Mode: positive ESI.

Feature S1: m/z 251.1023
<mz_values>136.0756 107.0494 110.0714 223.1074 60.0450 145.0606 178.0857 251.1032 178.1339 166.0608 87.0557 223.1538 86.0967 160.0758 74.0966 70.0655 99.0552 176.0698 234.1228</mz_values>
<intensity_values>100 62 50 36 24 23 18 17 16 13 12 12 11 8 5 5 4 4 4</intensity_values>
<label>"C8H10NO+" "C7H7O+" "" "C11H15N2O3+ (CO lost)" "C2H6NO+" "C5H9N2O3+" "C10H12NO2+ (C2H3NO2 lost)" "precursor" "" "" "C3H7N2O+" "" "" "C10H10NO+ (C2H5NO3 lost)" "" "C4H8N+" "C4H7N2O+" "C10H10NO2+ (C2H5NO2 lost)" ""</label>
-> Likely formula C12H14N2O4 ([M+H]+, ion C12H15N2O4+). Likely class: Carboxylic acids and derivatives. Estimated probability 0.86. tR 0.4 min.
Structure candidates, most likely first: Cyclo-(D-seryl-tyrosyl), O=C1NC(Cc2ccc(O)cc2)C(=O)NC1CO as [M+H]+ 0.46; Ser-Tyr, NC(CO)C(=O)NC(Cc1ccc(O)cc1)C(=O)O as [M+H-H2O]+ 0.05; none of these 0.49

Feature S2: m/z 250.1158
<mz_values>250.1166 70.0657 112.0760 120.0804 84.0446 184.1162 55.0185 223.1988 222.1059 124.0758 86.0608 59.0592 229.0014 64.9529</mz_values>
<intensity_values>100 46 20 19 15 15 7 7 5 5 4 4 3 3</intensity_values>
<label>"precursor" "C4H8N+" "C6H10NO+" "C8H10N+" "C4H6NO+" "" "C3H3O+" "" "" "C7H10NO+" "C4H8NO+" "" "" ""</label>
-> Likely formula C10H17N3O3 ([M+Na]+, ion C10H17N3NaO3+). Likely class: Carboxylic acids and derivatives. This ion alone may not settle the call. Estimated probability 0.84. tR 0.5 min.

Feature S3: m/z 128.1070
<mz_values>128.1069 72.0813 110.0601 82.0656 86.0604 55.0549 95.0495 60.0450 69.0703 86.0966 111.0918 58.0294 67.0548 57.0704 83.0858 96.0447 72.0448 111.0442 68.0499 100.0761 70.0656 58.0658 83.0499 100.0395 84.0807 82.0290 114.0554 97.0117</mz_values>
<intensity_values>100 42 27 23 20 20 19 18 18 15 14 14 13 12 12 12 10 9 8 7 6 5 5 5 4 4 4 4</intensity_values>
<label>"precursor" "C4H10N+ (C3H4O lost)" "" "C5H8N+ (C2H6O lost)" "C4H8NO+ (C3H6 lost)" "C4H7+ (C3H7NO lost)" "" "C2H6NO+ (C5H8 lost)" "C5H9+ (C2H5NO lost)" "C5H12N+ (C2H2O lost)" "" "C2H4NO+ (C5H10 lost)" "C5H7+ (C2H7NO lost)" "C4H9+ (C3H5NO lost)" "C6H11+ (CH3NO lost)" "" "C3H6NO+ (C4H8 lost)" "" "C4H6N+ (C3H8O lost)" "C5H10NO+ (C2H4 lost)" "C4H8N+ (C3H6O lost)" "C3H8N+ (C4H6O lost)" "C5H7O+ (C2H7N lost)" "" "C5H10N+ (C2H4O lost)" "" "" ""</label>
-> Composition C7H14NO+; not identified further. A better scan would help confirm this. Estimated probability 0.96. tR 0.5 min.

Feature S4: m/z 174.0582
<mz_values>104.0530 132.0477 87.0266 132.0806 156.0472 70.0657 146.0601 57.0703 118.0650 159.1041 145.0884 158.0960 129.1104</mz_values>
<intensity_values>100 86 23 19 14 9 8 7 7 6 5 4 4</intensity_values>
<label>"C4H10NS+ (C3H2O2 lost)" "C5H10NOS+ (C2H2O lost)" "C4H7S+ (C3H5NO2 lost)" "" "C7H10NOS+ (H2O lost)" "C4H8N+" "" "C4H9+" "" "" "" "" ""</label>
-> Likely formula C7H11NO2S ([M+H]+, ion C7H12NO2S+). Estimated probability 0.82. tR 0.5 min.
Structure candidates for C7H11NO2S [M+H]+, most likely first: N-[(3R,4S)-4-methyl-2-oxothiolan-3-yl]acetamide, CC(=O)NC1C(=O)SCC1C 0.24; none of these 0.76

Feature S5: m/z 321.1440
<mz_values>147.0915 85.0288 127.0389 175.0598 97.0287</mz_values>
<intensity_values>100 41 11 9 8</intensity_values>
<label>"C9H11N2+" "C4H5O2+" "C6H7O3+" "C7H11O5+" "C5H5O2+"</label>
-> Likely formula C16H20N2O5 ([M+H]+, ion C16H21N2O5+). Estimated probability 0.77. tR 0.5 min.
Structure candidates for C16H20N2O5 [M+H]+, most likely first: CC(=O)OC1C(O)C(CO)OC1n1cnc2cc(C)c(C)cc21 (in silico) 0.13; none of these 0.87

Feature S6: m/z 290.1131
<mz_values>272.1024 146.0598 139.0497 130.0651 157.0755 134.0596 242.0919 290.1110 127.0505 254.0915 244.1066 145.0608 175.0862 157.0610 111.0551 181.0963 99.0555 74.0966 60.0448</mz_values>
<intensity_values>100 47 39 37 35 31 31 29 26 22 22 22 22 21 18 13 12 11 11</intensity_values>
<label>"C14H14N3O3+ (H2O lost)" "C9H8NO+" "C6H7N2O2+" "C9H8N+" "C10H9N2+" "C8H8NO+" "C13H12N3O2+ (CH4O2 lost)" "precursor" "C5H7N2O2+" "" "" "C5H9N2O3+" "C10H11N2O+" "C6H9N2O3+" "C5H7N2O+" "" "C4H7N2O+" "" "C2H6NO+"</label>
-> Tentatively O=C1NC(CO)C(=O)N2C1CC1(O)c3ccccc3NC21 or a related isomer (C14H15N3O4, [M+H]+). Likely class: Indoles and derivatives. Estimated probability 0.51. tR 0.5 min.
Structure candidates for C14H15N3O4 [M+H]+, most likely first: O=C1NC(CO)C(=O)N2C1CC1(O)c3ccccc3NC21 0.38; none of these 0.62

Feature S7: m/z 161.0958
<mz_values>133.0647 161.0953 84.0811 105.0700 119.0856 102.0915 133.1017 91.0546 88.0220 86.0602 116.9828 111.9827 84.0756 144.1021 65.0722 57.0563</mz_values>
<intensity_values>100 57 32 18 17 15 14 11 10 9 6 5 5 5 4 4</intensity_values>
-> Mass differences fit CO to 133.1017, C2H4 to 133.0647, C2H2O to 119.0856. Small ions: 133.1017 C10H13+, 119.0856 C9H11+, 105.0700 C8H9+, 91.0546 C7H7+, 84.0811 C5H10N+. Formula: undetermined. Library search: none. tR 0.5 min.

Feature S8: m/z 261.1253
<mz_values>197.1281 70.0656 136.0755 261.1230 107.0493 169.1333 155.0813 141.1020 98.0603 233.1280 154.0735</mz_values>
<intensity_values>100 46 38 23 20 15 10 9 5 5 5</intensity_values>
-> Small ions: 169.1333 C9H17N2O+, 155.0813 C7H11N2O2+, 141.1020 C7H13N2O+, 107.0493 C7H7O+, 98.0603 C5H8NO+, 70.0656 C4H8N+. Formula: undetermined. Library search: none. tR 0.5 min.

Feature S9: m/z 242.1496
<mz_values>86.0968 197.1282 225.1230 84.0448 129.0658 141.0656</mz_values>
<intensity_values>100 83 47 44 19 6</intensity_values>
<label>"C5H12N+" "C10H17N2O2+ (CH3NO lost)" "C11H17N2O3+ (NH3 lost)" "C4H6NO+" "C5H9N2O2+" "C6H9N2O2+"</label>
-> Tentatively CC(C)CC1NC(=O)C(CCC(N)=O)NC1=O or a related isomer (C11H19N3O3, [M+H]+). Likely class: Carboxylic acids and derivatives. Estimated probability 0.64. tR 0.6 min.
Structure candidates for C11H19N3O3 [M+H]+, most likely first: CC(C)CC1NC(=O)C(CCC(N)=O)NC1=O 0.64; 3-(5-butan-2-yl-3,6-dioxopiperazin-2-yl)propanamide, CCC(C)C1NC(=O)C(CCC(N)=O)NC1=O (in silico) 0.03; none of these 0.33

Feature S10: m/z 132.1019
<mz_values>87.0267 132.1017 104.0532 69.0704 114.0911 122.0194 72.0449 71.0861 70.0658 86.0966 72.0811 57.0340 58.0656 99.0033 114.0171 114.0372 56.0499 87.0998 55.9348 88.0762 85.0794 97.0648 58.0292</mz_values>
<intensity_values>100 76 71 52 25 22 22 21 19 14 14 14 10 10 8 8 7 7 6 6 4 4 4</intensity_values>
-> Likely formula C6H13NO2 ([M+H]+, ion C6H14NO2+). tR 0.6 min.

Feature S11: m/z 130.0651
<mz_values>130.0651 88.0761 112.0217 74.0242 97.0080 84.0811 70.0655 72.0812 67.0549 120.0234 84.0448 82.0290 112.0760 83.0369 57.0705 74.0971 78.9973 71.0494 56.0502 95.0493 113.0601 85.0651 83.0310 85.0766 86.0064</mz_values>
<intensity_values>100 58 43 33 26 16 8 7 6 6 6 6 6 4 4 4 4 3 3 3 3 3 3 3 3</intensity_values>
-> Composition C9H8N+; not identified further. A better scan would help confirm this. Much of the strong signal is not assigned to this ion. tR 0.6 min.

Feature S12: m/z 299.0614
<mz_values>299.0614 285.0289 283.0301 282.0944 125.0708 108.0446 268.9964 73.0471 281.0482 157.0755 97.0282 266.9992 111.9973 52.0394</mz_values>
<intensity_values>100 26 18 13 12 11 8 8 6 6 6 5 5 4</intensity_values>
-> Small ions: 97.0282 C5H5O2+. Formula: undetermined. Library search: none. tR 0.6 min.

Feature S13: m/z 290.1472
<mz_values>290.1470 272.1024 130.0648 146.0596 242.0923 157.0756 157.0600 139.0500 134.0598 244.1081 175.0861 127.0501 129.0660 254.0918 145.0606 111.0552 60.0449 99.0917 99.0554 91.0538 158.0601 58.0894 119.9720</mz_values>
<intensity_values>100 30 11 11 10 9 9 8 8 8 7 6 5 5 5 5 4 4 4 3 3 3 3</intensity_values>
<label>"precursor" "" "C9H8N+" "C9H8NO+" "" "C10H9N2+" "C6H9N2O3+" "C6H7N2O2+" "C8H8NO+" "" "C10H11N2O+" "C5H7N2O2+" "C5H9N2O2+" "" "C5H9N2O3+" "C5H7N2O+" "C2H6NO+" "C5H11N2+" "C4H7N2O+" "C7H7+" "C10H8NO+" "" ""</label>
-> Likely formula C13H21N3O3 ([M+Na]+, ion C13H21N3NaO3+). Likely class: Carboxylic acids and derivatives. This ion alone may not settle the call. Estimated probability 0.87. tR 0.6 min.

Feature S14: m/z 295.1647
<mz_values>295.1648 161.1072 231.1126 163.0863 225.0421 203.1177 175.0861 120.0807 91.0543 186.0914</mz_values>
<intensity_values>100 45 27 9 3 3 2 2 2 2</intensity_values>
<label>"precursor" "C10H13N2+" "C13H15N2O2+ (C2H8O2 lost)" "C9H11N2O+" "" "C12H15N2O+ (C3H8O3 lost)" "C10H11N2O+" "C8H10N+" "C7H7+" "C12H12NO+"</label>
-> Ion formula probably C15H23N2O4+. This spectrum alone may not be enough to confirm it. Estimated probability 0.56. tR 0.6 min.
Structure candidates for C15H22N2O4 [M+H]+, most likely first: H-Leu-Tyr-OH, CC(C)CC(N)C(=O)NC(Cc1ccc(O)cc1)C(=O)O 0.16; Ile-Tyr, CCC(C)C(N)C(=O)NC(Cc1ccc(O)cc1)C(=O)O 0.08; none of these 0.76

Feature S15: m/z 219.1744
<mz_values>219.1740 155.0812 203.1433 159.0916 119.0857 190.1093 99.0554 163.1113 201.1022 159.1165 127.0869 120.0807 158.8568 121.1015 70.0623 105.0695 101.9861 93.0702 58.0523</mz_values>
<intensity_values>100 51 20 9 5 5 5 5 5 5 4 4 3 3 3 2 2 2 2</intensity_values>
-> Composition C15H23O+; not identified further. tR 0.6 min.

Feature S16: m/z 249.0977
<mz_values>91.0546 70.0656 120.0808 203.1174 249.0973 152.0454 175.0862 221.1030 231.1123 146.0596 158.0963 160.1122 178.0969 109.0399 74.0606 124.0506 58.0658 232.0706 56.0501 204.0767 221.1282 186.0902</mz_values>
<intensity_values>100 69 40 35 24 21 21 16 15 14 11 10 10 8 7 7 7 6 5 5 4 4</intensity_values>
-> Mass differences fit CO to 221.1030. Ranked ion formulas (unconfirmed): C11H13N4O3+ (56% of fragment height). The first would be C11H12N4O3 as [M+H]+. If C11H13N4O3+: peaks explained: 221.1030 C10H13N4O2+, 204.0767 C10H10N3O2+, 178.0969 C9H12N3O+, 175.0862 C10H11N2O+, 152.0454 C6H6N3O2+, 146.0596 C9H8NO+, 124.0506 C5H6N3O+, 120.0808 C8H10N+, 109.0399 C5H5N2O+, 91.0546 C7H7+, 74.0606 C3H8NO+, 70.0656 C4H8N+, 58.0658 C3H8N+, 56.0501 C3H6N+. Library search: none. tR 0.6 min.

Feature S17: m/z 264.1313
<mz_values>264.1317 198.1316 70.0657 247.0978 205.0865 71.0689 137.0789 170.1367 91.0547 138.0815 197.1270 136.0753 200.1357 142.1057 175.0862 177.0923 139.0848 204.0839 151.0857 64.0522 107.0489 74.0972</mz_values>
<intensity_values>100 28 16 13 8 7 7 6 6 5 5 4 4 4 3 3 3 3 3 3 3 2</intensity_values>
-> Composition C11H19N3NaO3+; not identified further. This ion alone may not settle the call. tR 0.7 min.

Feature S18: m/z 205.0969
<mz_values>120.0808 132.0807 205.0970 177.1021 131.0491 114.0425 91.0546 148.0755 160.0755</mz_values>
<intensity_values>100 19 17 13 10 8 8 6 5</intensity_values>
<label>"C8H10N+ (C3H3NO2 lost)" "C9H10N+ (C2H3NO2 lost)" "precursor" "C10H13N2O+ (CO lost)" "C9H7O+ (C2H6N2O lost)" "" "C7H7+" "C9H10NO+ (C2H3NO lost)" "C10H10NO+ (CH3NO lost)"</label>
-> Tentatively O=C1CNC(=O)C(Cc2ccccc2)N1 or a related isomer (C11H12N2O2, [M+H]+). Likely class: Carboxylic acids and derivatives. Estimated probability 0.58. tR 0.7 min.
Structure candidates for C11H12N2O2 [M+H]+, most likely first: O=C1CNC(=O)C(Cc2ccccc2)N1 0.58; none of these 0.42

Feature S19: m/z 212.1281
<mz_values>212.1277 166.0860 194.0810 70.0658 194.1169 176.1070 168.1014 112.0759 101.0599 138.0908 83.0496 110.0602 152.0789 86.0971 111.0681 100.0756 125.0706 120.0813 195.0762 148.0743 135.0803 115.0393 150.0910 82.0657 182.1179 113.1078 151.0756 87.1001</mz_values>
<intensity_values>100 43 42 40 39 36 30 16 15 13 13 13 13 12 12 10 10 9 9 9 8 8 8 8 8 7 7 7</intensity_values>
<label>"precursor" "C9H12NO2+ (C2H6O lost)" "" "C4H8N+" "C11H16NO2+ (H2O lost)" "C11H14NO+ (2 H2O lost)" "C9H14NO2+ (C2H4O lost)" "C6H10NO+" "C5H9O2+" "C8H12NO+ (C3H6O2 lost)" "C5H7O+" "C6H8NO+" "" "C5H12N+" "" "C5H10NO+" "" "C8H10N+ (C3H8O3 lost)" "" "" "C9H11O+ (C2H7NO2 lost)" "C5H7O3+ (C6H11N lost)" "C9H12NO+ (C2H6O2 lost)" "C5H8N+" "C10H16NO2+ (CH2O lost)" "" "C9H11O2+ (C2H7NO lost)" ""</label>
-> Likely formula C11H17NO3 ([M+H]+, ion C11H18NO3+). Estimated probability 0.84. tR 0.7 min.

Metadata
Sample origin: Streptomyces sp.
Acquired on: Q Exactive HF
Project: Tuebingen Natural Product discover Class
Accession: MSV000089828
